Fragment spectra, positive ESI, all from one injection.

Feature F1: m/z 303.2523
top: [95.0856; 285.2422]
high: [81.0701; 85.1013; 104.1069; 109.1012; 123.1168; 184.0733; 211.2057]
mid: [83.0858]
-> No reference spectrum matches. No confident formula. Mass differences fit H2O to 285.2422. Small ions: 95.0856 C7H11+, 85.1013 C6H13+, 83.0858 C6H11+, 81.0701 C6H9+. tR 599 s.

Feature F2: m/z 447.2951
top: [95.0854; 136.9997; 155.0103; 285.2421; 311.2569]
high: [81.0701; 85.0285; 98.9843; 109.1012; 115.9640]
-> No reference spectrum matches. No confident formula. Mass differences fit C6H10O5 to 285.2421. Small ions: 109.1012 C8H13+, 95.0854 C7H11+, 85.0285 C4H5O2+, 81.0701 C6H9+. tR 599 s.

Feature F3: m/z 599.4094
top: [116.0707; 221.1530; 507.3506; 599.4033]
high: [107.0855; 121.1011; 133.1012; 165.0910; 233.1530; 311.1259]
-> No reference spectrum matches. No confident formula. Small ions: 133.1012 C10H13+, 121.1011 C9H13+, 116.0707 C5H10NO2+, 107.0855 C8H11+. tR 599 s.

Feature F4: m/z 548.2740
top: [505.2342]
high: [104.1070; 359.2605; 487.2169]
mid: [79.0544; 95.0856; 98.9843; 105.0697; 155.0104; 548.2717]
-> A weak lead: LPE 22:6, C27H44NO7P, [M+Na]+. This ion alone may not settle the call. Estimated probability 0.54. tR 600 s.
Annotated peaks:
- 79.0544 C6H7+
- 95.0856 C7H11+
- 104.1070 C5H14NO+
- 105.0697 C8H9+
- 359.2605 C26H33N+•
- 505.2342 C25H39NaO7P+
- 548.2717 C27H44NNaO7P+ (precursor)

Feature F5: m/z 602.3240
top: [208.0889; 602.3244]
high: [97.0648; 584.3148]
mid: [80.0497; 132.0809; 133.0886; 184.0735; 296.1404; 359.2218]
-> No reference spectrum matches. Tentative formulas, best first: C33H49NO7P+ 0.69; C40H44NO4+ 0.26. The first would be C33H48NO7P as [M+H]+. Under C33H49NO7P+: peaks explained: 584.3148 C33H47NO6P+, 359.2218 C22H31O4+, 296.1404 C15H23NO3P+, 184.0735 C5H15NO4P+, 132.0809 C9H10N+, 97.0648 C6H9O+, 80.0497 C5H6N+. Mass differences fit H2O to 584.3148. tR 600 s.

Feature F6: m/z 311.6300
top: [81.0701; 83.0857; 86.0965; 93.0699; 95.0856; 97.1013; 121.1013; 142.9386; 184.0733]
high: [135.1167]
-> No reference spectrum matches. No confident formula. Small ions: 97.1013 C7H13+, 95.0856 C7H11+, 93.0699 C7H9+, 86.0965 C5H12N+, 83.0857 C6H11+, 81.0701 C6H9+. tR 601 s.

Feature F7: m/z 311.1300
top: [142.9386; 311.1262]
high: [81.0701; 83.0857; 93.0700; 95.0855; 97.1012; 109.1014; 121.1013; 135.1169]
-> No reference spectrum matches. No confident formula. Small ions: 135.1169 C10H15+, 121.1013 C9H13+, 109.1014 C8H13+, 97.1012 C7H13+, 95.0855 C7H11+, 93.0700 C7H9+, 83.0857 C6H11+, 81.0701 C6H9+. tR 601 s.

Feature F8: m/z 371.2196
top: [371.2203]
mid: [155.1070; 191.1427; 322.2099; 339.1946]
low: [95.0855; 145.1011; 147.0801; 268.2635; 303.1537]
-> Ion C21H32NaO4+, likely [M+Na]+ of C21H32O4; structure open. Estimated probability 0.94. tR 604 s.
Annotated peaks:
- 95.0855 C7H11+
- 147.0801 C10H11O+
- 155.1070 C9H15O2+
- 191.1427 C13H19O+
- 339.1946 C20H28NaO3+
- 371.2203 C21H32NaO4+ (precursor)

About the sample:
Source given for the study: environmental samples
Acquired on: Q Exactive
Study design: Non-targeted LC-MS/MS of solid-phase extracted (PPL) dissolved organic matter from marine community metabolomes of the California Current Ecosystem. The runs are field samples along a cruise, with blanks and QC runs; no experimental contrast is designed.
Sample metadata: material: seawater dissolved organic matter; latitude and longitude as deposited: 34.85 N, 121.55 W; method: C18 reverse phase, positive ESI, Q Exactive; extract: PPL solid-phase extraction, methanol elution
Dataset: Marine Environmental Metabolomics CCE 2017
